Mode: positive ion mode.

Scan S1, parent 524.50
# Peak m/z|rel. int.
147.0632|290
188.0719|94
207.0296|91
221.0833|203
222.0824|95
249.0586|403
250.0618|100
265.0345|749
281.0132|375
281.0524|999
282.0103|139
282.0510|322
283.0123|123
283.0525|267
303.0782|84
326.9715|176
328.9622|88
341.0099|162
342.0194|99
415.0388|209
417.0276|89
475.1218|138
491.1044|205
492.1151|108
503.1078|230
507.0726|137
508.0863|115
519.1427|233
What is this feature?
Reads as siloxane background ion. This scan alone may not settle the call. (p = 0.93). Eluted at 6.4 min.

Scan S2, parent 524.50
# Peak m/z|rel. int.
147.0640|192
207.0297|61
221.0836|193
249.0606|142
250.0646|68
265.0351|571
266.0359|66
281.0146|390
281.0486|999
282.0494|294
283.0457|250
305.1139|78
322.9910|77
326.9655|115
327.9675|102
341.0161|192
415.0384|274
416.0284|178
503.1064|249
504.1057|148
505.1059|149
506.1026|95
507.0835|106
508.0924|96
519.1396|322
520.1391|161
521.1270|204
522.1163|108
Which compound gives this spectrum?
Reads as siloxane background ion. (p = 0.95). Eluted at 6.5 min.

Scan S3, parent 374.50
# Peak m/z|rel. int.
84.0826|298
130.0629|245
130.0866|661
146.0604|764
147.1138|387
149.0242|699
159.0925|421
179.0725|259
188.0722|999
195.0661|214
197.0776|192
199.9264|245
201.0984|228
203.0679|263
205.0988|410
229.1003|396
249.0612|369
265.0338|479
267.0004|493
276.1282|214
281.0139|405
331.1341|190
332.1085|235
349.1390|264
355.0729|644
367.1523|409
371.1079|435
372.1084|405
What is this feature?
Reads as siloxane background ion. This scan alone may not settle the call. (p = 0.93). Eluted at 6.4 min.

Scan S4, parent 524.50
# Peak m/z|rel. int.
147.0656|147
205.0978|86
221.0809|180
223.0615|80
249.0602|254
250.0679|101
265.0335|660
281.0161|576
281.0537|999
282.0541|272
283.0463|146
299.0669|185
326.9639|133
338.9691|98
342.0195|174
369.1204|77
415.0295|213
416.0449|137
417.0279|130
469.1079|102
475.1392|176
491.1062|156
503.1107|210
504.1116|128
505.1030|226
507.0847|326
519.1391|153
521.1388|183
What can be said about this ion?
Reads as siloxane background ion. This scan alone may not settle the call. (p = 0.93). Eluted at 6.4 min.

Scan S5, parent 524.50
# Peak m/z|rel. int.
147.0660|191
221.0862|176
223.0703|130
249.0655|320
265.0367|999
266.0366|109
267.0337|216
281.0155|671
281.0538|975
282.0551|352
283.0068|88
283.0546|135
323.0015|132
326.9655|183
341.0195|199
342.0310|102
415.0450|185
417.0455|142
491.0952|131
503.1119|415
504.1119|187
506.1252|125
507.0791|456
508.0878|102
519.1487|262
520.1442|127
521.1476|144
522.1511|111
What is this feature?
Reads as siloxane background ion. This scan alone may not settle the call. (p = 0.93). Eluted at 6.4 min.

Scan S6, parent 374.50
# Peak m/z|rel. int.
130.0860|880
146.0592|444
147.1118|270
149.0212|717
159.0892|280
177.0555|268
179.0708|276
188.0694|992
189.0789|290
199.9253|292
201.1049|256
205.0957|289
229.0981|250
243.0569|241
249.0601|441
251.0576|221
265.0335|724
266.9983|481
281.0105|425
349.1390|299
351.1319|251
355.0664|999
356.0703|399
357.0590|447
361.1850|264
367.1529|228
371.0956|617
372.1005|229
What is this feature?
Reads as siloxane background ion. This scan alone may not settle the call. (p = 0.93). Eluted at 6.4 min.

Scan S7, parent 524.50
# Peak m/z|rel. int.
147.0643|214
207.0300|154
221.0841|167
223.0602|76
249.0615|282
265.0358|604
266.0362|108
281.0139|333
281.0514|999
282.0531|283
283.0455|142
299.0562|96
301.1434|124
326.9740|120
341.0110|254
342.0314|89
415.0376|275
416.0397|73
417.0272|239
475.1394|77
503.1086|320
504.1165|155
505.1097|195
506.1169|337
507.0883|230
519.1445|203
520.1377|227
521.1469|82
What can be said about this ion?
Reads as siloxane background ion. This scan alone may not settle the call. (p = 0.93). Eluted at 6.4 min.

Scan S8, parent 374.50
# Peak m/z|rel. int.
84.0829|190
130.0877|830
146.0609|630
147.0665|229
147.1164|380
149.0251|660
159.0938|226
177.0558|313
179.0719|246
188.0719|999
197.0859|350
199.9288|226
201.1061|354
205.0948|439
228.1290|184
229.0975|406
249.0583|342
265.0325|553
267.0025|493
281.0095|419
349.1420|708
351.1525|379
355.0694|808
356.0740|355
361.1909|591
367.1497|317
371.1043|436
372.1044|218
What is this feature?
Reads as siloxane background ion. This scan alone may not settle the call. (p = 0.93). Eluted at 6.4 min.

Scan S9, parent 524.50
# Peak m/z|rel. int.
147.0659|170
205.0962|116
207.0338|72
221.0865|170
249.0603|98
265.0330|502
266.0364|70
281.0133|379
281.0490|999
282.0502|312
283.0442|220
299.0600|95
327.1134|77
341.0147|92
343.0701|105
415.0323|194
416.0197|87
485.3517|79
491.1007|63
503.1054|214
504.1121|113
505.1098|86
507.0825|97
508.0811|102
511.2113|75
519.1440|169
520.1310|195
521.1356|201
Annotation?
Reads as siloxane background ion. This scan alone may not settle the call. (p = 0.93). Eluted at 6.4 min.

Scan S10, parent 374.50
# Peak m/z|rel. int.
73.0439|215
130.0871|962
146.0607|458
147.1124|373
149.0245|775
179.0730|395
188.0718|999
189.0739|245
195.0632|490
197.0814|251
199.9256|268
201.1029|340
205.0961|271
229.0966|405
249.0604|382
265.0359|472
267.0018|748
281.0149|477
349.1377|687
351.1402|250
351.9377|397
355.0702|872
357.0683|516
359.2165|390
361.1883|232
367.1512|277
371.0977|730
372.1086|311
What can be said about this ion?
Reads as siloxane background ion. This scan alone may not settle the call. (p = 0.93). Eluted at 6.4 min.

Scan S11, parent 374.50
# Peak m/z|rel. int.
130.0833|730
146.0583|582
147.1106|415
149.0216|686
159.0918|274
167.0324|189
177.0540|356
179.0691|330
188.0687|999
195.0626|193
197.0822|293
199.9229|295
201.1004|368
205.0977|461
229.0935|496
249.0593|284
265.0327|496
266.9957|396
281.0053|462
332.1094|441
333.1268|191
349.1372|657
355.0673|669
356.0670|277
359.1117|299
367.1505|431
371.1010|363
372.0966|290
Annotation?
Reads as siloxane background ion. This scan alone may not settle the call. (p = 0.93). Eluted at 6.4 min.

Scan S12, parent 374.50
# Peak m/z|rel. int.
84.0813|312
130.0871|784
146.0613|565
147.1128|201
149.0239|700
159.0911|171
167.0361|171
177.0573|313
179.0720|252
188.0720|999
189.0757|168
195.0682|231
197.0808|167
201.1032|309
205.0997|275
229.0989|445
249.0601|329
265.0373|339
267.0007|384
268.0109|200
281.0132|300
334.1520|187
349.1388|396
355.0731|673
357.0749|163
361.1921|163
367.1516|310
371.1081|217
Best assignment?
Reads as siloxane background ion. This scan alone may not settle the call. (p = 0.93). Eluted at 6.4 min.

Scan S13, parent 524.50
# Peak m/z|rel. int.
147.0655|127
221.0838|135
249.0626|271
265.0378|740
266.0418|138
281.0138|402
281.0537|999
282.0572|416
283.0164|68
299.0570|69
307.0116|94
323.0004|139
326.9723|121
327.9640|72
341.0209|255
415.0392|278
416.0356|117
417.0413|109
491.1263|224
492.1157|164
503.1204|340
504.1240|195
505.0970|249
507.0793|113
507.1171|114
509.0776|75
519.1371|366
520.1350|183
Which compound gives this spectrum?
Reads as siloxane background ion. This scan alone may not settle the call. (p = 0.93). Eluted at 6.4 min.

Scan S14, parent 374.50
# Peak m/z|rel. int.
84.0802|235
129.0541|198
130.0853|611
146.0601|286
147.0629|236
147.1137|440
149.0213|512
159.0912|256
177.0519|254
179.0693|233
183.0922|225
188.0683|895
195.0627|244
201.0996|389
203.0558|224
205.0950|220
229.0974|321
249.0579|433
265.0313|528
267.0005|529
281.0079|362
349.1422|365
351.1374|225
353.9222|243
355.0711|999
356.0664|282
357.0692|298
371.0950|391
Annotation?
Reads as siloxane background ion. This scan alone may not settle the call. (p = 0.93). Eluted at 6.4 min.

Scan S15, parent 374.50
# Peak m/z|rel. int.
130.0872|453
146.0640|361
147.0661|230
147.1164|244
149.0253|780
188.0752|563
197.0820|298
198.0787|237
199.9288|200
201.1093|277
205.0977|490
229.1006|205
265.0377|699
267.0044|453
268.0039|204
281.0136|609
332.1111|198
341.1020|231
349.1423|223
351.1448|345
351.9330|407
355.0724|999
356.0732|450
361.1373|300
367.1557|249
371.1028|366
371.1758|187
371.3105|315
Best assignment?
Reads as siloxane background ion. This scan alone may not settle the call. (p = 0.93). Eluted at 6.5 min.

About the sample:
Organism or sample type: Homo sapiens
Acquired on: TripleTOF 5600+
Study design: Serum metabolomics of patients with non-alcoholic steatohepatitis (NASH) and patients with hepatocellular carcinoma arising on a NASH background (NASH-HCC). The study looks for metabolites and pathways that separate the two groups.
This injection: clinical group: NASH without carcinoma; material: serum; method: SWATH positive mode
Dataset: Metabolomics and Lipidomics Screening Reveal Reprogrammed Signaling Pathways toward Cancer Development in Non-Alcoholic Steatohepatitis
Keywords: NASH, HCC, Cancer, Metabolomics
